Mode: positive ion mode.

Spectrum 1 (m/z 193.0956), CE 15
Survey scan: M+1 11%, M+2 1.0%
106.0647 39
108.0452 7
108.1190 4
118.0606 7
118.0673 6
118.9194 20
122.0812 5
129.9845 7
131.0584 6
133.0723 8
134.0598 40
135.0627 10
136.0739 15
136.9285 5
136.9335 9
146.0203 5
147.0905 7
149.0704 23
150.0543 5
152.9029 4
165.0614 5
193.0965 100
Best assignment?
Mass differences fit CH2O2 to 147.0905. Fragments with one fitting formula: 122.0812 C4H12NO3+. Ranked ion formulas (unconfirmed): C10H13N2O2+ 0.31. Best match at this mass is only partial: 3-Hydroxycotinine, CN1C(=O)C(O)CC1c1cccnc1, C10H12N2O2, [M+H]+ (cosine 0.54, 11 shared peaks). Observed at 55 s.

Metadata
Acquired on: Waters SYNAPT G2-S
